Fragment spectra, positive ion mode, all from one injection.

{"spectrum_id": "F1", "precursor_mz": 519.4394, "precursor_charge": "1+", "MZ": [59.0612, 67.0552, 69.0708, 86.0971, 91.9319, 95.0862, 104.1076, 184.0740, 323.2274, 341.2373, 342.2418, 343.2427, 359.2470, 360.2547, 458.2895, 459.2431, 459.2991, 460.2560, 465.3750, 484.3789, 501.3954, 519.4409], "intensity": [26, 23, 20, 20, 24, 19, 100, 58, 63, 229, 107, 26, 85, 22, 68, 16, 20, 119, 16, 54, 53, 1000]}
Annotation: Tentative composition C31H60NaO4+. Another ion of the same compound would help confirm this. RT 6.6 min.

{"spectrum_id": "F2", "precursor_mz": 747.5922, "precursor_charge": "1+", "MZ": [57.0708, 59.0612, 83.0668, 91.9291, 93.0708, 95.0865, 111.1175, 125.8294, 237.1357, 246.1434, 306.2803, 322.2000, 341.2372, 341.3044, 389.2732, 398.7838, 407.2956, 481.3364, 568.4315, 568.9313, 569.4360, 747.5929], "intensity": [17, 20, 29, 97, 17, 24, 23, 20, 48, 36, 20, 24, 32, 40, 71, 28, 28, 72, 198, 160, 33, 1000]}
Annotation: Tentative composition C42H84O8P+. A better scan would help confirm this. RT 6.6 min.

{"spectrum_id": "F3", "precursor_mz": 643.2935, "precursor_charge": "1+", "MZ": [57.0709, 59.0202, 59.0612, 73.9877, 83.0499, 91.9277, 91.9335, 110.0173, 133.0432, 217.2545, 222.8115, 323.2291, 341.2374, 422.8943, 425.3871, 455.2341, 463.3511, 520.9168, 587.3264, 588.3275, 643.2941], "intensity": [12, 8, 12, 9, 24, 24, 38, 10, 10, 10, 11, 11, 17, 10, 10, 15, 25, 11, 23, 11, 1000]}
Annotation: Tentative composition C33H50NaO7P2+. Another ion of the same compound would help confirm this. RT 6.7 min.

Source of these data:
Organism: Homo sapiens
Acquired on: Q-Exactive
Preparation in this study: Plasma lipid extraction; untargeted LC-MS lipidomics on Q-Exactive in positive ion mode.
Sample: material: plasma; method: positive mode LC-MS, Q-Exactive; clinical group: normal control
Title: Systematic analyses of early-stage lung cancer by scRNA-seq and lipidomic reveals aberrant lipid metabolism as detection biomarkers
